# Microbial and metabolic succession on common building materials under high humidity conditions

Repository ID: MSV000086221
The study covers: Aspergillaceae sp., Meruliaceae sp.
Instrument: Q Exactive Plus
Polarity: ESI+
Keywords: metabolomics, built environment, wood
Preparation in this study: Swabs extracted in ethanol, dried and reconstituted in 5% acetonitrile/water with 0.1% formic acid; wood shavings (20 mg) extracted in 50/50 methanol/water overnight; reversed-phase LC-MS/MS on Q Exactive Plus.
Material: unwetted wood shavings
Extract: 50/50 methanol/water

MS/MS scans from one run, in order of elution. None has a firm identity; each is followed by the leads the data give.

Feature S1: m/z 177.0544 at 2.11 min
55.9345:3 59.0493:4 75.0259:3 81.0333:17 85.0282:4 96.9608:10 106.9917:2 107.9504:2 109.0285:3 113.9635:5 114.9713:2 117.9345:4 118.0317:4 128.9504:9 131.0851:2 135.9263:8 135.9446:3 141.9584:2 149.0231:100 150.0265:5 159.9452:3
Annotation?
Losses from the precursor: C2H4 to 149.0231. [M+H-H2O]+ of C10H10O4; best candidate, uncertain: Monoethyl phthalate, CCOC(=O)c1ccccc1C(=O)O. (p = 0.50).
Ranked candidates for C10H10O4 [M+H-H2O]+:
- 0.50 Monoethyl phthalate, CCOC(=O)c1ccccc1C(=O)O
- 0.50 something else

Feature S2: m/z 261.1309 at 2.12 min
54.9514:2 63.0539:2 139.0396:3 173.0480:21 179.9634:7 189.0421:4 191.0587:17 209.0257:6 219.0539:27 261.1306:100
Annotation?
The ion is C10H22NaO6+. Another ion of the same compound would help confirm this.

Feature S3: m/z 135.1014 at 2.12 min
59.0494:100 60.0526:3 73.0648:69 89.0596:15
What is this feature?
Losses from the precursor: C2H6O to 89.0596. Fragments: 89.0596 C4H9O2+, 73.0648 C4H9O+, 59.0494 C3H7O+. [M+H]+ of C6H14O3, probably Diglyme, COCCOCCOC. Class: Organooxygen compounds. (p = 0.71).
Ranked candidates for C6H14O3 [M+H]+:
- 0.71 Diglyme, COCCOCCOC
- 0.29 something else

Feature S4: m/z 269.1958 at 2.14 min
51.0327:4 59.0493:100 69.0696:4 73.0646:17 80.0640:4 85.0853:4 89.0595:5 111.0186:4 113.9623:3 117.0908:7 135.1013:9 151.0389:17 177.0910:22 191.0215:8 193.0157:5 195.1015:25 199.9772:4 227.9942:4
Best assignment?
[2M+H]+ of C6H14O3; best candidate, uncertain: Diglyme, COCCOCCOC. Class: Organooxygen compounds. Another ion of the same compound would help confirm this. (p = 0.62)

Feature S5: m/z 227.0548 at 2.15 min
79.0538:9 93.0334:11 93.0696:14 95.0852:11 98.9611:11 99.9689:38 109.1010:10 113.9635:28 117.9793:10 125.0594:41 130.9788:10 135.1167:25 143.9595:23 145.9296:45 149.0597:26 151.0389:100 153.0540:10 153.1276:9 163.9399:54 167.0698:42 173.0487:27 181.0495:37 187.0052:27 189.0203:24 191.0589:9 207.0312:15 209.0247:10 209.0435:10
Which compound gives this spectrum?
Losses from the precursor: CH2O2 to 181.0495. Peaks explained: 181.0495 C9H9O4+, 151.0389 C8H7O3+, 149.0597 C9H9O2+, 125.0594 C7H9O2+, 95.0852 C7H11+, 93.0696 C7H9+. The ion is C10H11O6+. Some main peaks are unassigned, so the spectrum may be mixed.

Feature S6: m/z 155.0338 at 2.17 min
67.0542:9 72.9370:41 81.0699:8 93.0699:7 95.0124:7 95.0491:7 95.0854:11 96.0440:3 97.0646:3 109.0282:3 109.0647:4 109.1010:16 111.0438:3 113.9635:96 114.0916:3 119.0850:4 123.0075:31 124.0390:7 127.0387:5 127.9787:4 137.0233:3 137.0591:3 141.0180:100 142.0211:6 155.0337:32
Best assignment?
Losses from the precursor: CH4O to 123.0075. Fragment formulas: 141.0180 C6H5O4+, 127.0387 C6H7O3+, 95.0124 C5H3O2+, 67.0542 C5H7+. The ion is C7H7O4+. Some main peaks are unassigned, so the spectrum may be mixed.

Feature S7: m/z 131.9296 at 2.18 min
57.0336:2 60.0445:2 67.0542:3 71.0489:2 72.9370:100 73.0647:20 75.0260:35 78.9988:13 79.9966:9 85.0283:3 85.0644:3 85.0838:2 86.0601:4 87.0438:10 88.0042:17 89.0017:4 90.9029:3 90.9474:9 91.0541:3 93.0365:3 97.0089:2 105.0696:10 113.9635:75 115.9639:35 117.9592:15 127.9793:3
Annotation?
Likely inorganic or metal-containing ion. (p = 0.80)

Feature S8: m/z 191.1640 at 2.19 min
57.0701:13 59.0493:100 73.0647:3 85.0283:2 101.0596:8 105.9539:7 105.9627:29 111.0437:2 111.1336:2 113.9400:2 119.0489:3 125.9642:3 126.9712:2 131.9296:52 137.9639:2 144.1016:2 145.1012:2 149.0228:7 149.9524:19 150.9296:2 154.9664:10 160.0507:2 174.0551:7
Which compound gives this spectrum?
Ion C10H23O3+, likely [M+H]+ of C10H22O3; structure open. Class: Organooxygen compounds. (p = 0.81).
Ranked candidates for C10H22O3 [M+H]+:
- 0.18 1-(1-butoxypropan-2-yloxy)propan-2-ol, CCCCOCC(C)OCC(C)O
- 0.05 2-(2-butoxypropoxy)propan-1-ol, CCCCOC(C)COC(C)CO
- 0.77 something else

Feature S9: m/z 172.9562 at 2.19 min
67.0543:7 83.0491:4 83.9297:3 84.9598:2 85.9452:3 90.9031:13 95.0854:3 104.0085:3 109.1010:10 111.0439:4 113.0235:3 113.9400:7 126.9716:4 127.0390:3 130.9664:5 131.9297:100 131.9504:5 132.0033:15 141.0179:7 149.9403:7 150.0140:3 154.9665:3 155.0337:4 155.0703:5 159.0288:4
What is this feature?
Likely inorganic or metal-containing ion. (p = 0.80)

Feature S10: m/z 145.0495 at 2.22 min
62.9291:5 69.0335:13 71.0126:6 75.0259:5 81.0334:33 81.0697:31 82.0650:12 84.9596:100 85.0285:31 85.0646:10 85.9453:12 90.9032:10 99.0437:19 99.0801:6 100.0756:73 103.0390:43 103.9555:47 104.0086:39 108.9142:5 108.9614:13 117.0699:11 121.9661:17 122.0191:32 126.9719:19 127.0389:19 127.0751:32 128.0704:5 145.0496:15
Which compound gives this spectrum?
Losses from the precursor: H2O to 127.0389, C2H2O to 103.0390, C2H4O2 to 85.0285, CH2O2 + H2O to 81.0334. Best ion formula, uncertain: C6H9O4+. Some main peaks are unassigned, so the spectrum may be mixed.

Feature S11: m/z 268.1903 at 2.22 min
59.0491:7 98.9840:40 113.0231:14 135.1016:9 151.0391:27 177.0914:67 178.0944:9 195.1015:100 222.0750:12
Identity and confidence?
The ion is C15H26NO3+. Some main peaks are unassigned, so the spectrum may be mixed.

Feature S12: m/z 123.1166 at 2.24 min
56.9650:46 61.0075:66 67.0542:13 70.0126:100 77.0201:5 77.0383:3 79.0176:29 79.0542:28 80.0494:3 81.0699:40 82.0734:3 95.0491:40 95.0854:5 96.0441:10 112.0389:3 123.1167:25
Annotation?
Losses from the precursor: C3H6 to 81.0699, C4H8 to 67.0542. Best ion formula, uncertain: C9H15+. May be an in-source fragment.

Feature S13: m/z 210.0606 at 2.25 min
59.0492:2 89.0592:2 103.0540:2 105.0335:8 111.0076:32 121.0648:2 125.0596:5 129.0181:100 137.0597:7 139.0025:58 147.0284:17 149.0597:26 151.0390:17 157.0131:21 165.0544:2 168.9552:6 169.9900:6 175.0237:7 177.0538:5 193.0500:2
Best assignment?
[M+NH4]+ of C6H8O7, probably Citric acid, O=C(O)CC(O)(CC(=O)O)C(=O)O. Class: Carboxylic acids and derivatives. (p = 0.79).
Ranked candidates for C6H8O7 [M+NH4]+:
- 0.79 Citric acid, O=C(O)CC(O)(CC(=O)O)C(=O)O
- 0.21 something else

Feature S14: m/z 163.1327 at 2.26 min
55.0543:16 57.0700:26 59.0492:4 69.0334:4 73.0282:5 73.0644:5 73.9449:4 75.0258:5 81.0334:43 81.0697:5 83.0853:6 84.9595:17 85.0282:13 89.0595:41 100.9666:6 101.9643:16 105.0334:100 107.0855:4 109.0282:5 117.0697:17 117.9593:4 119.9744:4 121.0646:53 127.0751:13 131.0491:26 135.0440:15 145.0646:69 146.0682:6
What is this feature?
Ion C8H19O3+, likely [M+H]+ of C8H18O3; structure open. Some main peaks are unassigned, so the spectrum may be mixed.

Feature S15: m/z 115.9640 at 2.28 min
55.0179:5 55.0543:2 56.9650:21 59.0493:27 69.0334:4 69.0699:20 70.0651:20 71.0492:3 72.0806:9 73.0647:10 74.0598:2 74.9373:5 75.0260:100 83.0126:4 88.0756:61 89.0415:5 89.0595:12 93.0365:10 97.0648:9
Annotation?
Not annotated.
